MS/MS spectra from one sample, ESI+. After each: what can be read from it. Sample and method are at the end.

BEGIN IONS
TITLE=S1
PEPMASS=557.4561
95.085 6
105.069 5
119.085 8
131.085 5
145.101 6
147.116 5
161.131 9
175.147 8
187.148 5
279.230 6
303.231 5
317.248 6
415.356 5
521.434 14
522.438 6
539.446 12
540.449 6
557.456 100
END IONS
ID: Best ion formula, uncertain: C36H61O4+. Observed at 394 s.
Peaks:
95.085 C7H11+
105.069 C8H9+
119.085 C9H11+
131.085 C10H11+
147.116 C11H15+
161.131 C12H17+
175.147 C13H19+
187.148 C14H19+
279.230 C18H31O2+
303.231 C20H31O2+
557.456 precursor

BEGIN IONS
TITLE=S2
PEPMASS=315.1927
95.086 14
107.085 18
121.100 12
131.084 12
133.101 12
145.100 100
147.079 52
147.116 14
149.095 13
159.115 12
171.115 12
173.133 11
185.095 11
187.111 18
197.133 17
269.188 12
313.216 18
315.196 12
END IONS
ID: Mass differences fit CH2O2 to 269.188. Low-mass fragments fit 149.095 C10H13O+, 147.116 C11H15+, 147.079 C10H11O+, 131.084 C10H11+. Observed at 391 s.

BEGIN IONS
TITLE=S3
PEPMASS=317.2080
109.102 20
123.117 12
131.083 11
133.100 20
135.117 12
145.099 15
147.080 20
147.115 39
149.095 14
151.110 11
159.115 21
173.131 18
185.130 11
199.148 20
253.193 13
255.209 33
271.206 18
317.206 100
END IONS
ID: Best ion formula, uncertain: C18H30NaO3+. A better scan would help confirm this. Observed at 403 s.
Peaks:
123.117 C9H15+
135.117 C10H15+
147.080 C10H11O+
147.115 C11H15+
149.095 C10H13O+
151.110 C10H15O+
159.115 C12H15+
173.131 C13H17+
317.206 precursor

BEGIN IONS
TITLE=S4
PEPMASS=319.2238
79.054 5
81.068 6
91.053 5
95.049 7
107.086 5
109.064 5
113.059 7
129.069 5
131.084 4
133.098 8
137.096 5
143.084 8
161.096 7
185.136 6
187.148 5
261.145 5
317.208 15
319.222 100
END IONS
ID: Best ion formula, uncertain: C18H32NaO3+. Another ion of the same compound would help confirm this. Observed at 426 s.
Peaks:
79.054 C6H7+
95.049 C6H7O+
107.086 C8H11+
109.064 C7H9O+
113.059 C6H9O2+
129.069 C10H9+
131.084 C10H11+
137.096 C9H13O+
143.084 C11H11+
161.096 C11H13O+
261.145 C14H22NaO3+ (loss of C4H10)
319.222 precursor

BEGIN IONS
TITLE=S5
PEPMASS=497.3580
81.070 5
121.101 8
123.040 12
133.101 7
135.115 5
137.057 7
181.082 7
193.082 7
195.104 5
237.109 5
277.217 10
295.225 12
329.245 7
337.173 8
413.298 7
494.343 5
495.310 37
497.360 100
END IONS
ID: Not annotated. Observed at 439 s.

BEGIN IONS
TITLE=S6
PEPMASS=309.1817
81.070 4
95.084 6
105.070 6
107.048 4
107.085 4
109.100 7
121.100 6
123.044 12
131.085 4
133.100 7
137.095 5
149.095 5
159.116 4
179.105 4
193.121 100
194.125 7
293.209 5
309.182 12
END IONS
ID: Likely formula C19H26O2 ([M+Na]+, ion C19H26NaO2+). Another ion of the same compound would help confirm this. Observed at 384 s.
Peaks:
95.084 C7H11+
105.070 C8H9+
107.048 C7H7O+
107.085 C8H11+
109.100 C8H13+
123.044 C7H7O2+
131.085 C10H11+
137.095 C9H13O+
149.095 C10H13O+
159.116 C12H15+
179.105 C11H15O2+
193.121 C12H17O2+
309.182 precursor

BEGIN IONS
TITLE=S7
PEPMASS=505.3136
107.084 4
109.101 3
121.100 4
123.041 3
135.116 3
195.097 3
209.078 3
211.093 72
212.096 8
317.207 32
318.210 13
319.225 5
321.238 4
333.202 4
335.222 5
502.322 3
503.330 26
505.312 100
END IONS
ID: Best ion formula, uncertain: C27H46NaO7+. Observed at 422 s.
Peaks:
107.084 C8H11+
109.101 C8H13+
123.041 C5H8NaO2+
135.116 C10H15+
211.093 C9H16NaO4+
317.207 C18H30NaO3+
319.225 C20H31O3+
321.238 C18H34NaO3+
333.202 C18H30NaO4+
505.312 precursor

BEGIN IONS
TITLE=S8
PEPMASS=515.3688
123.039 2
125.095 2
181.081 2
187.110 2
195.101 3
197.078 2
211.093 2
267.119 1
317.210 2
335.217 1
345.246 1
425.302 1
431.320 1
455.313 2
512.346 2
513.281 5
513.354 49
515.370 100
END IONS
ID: Best ion formula, uncertain: C30H52NaO5+. A better scan would help confirm this. Observed at 417 s.

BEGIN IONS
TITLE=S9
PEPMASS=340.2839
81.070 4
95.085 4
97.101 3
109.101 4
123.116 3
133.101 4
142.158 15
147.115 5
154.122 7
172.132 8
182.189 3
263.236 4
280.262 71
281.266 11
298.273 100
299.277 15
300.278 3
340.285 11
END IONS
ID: Likely formula C20H37NO3 ([M+H]+, ion C20H38NO3+). Observed at 446 s.

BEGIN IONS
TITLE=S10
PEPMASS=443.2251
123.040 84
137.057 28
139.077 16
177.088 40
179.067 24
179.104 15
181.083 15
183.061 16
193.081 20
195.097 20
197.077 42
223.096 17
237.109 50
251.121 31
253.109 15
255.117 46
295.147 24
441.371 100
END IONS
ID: Best ion formula, uncertain: C20H36NaO9+. A better scan would help confirm this. Observed at 531 s.

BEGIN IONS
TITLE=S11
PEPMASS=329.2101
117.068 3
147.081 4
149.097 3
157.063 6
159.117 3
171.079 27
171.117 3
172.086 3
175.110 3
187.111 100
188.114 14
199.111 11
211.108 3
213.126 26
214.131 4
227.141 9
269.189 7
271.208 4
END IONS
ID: [M+H]+ of C21H28O3; best candidate, uncertain: methyl 7-oxodehydroabietate, COC(=O)C1(C)CCCC2(C)c3ccc(C(C)C)cc3C(=O)CC12. Likely class: Prenol lipids. Observed at 433 s.
Peaks:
157.063 C11H9O+
171.079 C12H11O+
187.111 C13H15O+
199.111 C14H15O+
213.126 C15H17O+
227.141 C16H19O+
269.189 C19H25O+ (loss of C2H4O2)
Possible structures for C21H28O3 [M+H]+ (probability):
methyl 7-oxodehydroabietate, COC(=O)C1(C)CCCC2(C)c3ccc(C(C)C)cc3C(=O)CC12: 0.53
Cc1c(C(C)C)ccc2c1C(=O)CC1C(C)(C(=O)O)CCCC21C: 0.04
other: 0.43

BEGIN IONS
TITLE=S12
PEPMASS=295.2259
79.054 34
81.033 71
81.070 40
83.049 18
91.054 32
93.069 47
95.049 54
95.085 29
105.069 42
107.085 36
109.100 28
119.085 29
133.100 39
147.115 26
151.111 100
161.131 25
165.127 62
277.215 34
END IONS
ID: Probably FA 18:3;O, C18H30O3, as [M+H]+. Observed at 407 s.
Peaks:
79.054 C6H7+
81.033 C5H5O+
81.070 C6H9+
83.049 C5H7O+
91.054 C7H7+
93.069 C7H9+
95.049 C6H7O+
95.085 C7H11+
105.069 C8H9+
107.085 C8H11+
109.100 C8H13+
119.085 C9H11+
147.115 C11H15+
151.111 C10H15O+
161.131 C12H17+
165.127 C11H17O+
277.215 C18H29O2+ (loss of H2O)

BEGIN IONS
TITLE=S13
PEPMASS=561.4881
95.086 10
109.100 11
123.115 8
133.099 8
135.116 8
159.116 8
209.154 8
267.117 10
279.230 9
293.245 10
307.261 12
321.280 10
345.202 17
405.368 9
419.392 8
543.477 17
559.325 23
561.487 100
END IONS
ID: Best ion formula, uncertain: C36H65O4+. A better scan would help confirm this. Observed at 413 s.

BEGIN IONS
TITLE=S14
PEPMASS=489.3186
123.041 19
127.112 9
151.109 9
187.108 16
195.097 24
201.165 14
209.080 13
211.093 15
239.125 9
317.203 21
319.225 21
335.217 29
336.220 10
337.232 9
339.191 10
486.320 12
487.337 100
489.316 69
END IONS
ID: No confident match or formula. Observed at 451 s.

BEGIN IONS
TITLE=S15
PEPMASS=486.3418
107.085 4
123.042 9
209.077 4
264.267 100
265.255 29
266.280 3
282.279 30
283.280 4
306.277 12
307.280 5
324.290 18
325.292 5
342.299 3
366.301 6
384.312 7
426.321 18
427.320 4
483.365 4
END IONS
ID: Mass differences fit C2H4O2 to 426.321, C6H12O6 to 306.277. Observed at 497 s.

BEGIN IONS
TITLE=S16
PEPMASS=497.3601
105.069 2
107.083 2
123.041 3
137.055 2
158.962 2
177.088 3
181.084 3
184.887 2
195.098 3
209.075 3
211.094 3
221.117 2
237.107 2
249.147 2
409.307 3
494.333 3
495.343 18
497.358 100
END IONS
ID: Low-mass fragments fit 105.069 C8H9+. Observed at 475 s.

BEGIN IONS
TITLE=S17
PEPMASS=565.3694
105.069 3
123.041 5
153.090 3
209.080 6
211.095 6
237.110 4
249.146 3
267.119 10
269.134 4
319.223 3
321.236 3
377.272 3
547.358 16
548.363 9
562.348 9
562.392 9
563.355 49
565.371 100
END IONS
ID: Mass differences fit H2O to 547.358. Low-mass fragments fit 153.090 C9H13O2+, 105.069 C8H9+. Observed at 436 s.

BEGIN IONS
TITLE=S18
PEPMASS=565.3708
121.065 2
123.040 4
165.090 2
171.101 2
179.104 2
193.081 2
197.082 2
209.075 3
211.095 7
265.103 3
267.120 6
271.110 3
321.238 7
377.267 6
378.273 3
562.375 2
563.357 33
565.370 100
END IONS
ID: Low-mass fragments fit 171.101 C9H15O3+, 165.090 C10H13O2+. Observed at 464 s.

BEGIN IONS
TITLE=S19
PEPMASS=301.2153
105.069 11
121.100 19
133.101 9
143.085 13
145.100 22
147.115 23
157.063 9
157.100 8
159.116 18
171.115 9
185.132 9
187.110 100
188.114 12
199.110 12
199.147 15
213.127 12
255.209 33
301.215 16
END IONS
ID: Likely formula C20H28O2 ([M+H]+, ion C20H29O2+). Observed at 384 s.
Peaks:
105.069 C8H9+
143.085 C11H11+
147.115 C11H15+
157.100 C12H13+
159.116 C12H15+
171.115 C13H15+
185.132 C14H17+
187.110 C13H15O+
199.110 C14H15O+
199.147 C15H19+
213.127 C15H17O+ (loss of C5H12O)
255.209 C19H27+ (loss of CH2O2)
301.215 precursor
Possible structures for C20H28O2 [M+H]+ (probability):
7-oxodehydroabietinol, CC(C)c1ccc2c(c1)C(=O)CC1C(C)(CO)CCCC21C: 0.16
Sugikurojin A, CC(C)c1cc2c(cc1O)C1(C)CCCC(C)(CO)C1C=C2: 0.04
CC(C)c1cc2c(cc1O)C1(C)CCC(O)C(C)(C)C1C=C2: 0.03
other: 0.77

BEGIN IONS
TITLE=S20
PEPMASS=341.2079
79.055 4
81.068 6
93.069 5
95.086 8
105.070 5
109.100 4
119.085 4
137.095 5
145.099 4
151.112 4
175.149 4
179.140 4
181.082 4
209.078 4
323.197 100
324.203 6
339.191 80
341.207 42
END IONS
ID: Best ion formula, uncertain: C20H30NaO3+. Likely class: Prenol lipids. Observed at 384 s.
Peaks:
93.069 C7H9+
105.070 C8H9+
109.100 C8H13+
137.095 C9H13O+
151.112 C10H15O+
179.140 C10H20NaO+
181.082 C8H14NaO3+
323.197 C20H28NaO2+ (loss of H2O)
341.207 precursor

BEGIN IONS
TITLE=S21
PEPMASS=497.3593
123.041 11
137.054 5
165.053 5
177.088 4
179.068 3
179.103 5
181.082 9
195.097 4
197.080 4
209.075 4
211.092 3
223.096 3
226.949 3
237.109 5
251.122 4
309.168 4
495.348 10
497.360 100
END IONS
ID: Best ion formula, uncertain: C30H50NaO4+. A better scan would help confirm this. Observed at 507 s.

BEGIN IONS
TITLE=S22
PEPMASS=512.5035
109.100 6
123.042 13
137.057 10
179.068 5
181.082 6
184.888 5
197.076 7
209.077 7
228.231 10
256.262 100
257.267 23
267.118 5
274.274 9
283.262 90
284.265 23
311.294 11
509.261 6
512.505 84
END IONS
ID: Low-mass fragments fit 109.100 C8H13+. Ranked ion formulas (unconfirmed): C32H66NO3+ (score 0.34, explains 38%). Observed at 549 s.

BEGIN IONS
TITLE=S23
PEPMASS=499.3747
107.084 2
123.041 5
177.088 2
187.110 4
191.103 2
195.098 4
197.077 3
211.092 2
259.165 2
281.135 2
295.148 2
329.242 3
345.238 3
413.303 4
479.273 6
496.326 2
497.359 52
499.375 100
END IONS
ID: Best ion formula, uncertain: C30H52NaO4+. Observed at 449 s.

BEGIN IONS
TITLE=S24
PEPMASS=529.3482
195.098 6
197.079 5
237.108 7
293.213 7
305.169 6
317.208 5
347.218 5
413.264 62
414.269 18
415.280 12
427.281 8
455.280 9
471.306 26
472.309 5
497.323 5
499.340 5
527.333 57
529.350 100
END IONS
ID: Best ion formula, uncertain: C30H50NaO6+. Observed at 405 s.
Peaks:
195.098 C9H16NaO3+
197.079 C10H13O4+
237.108 C11H18NaO4+
347.218 C19H32NaO4+
413.264 C24H38NaO4+
415.280 C24H40NaO4+
427.281 C27H39O4+
471.306 C27H44NaO5+ (loss of C3H6O)
529.350 precursor
Possible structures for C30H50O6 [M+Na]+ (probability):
CCCCCC(=O)OC1CCC2(C)C(C1)CC(O)C1C2CC(O)C2(C)C(C(C)CCC(=O)O)CCC12: 0.15
other: 0.85

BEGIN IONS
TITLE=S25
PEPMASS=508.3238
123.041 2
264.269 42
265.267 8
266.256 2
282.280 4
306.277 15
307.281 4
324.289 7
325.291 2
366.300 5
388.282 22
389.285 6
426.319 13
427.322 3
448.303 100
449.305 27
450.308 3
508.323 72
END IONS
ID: Best ion formula, uncertain: C26H47NNaO7+. Another ion of the same compound would help confirm this. Observed at 496 s.
Peaks:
306.277 C20H36NO+
324.289 C20H38NO2+
388.282 C24H38NO3+
426.319 C24H44NO5+ (loss of C2H3NaO2)
448.303 C26H42NO5+ (loss of H5NaO2)
508.323 precursor

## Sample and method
Source: Mus musculus
MS platform: maXis
Preparation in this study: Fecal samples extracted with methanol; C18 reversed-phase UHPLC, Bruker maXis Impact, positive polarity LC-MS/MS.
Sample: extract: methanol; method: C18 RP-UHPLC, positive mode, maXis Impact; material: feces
Project: SEED Mouse Fecal
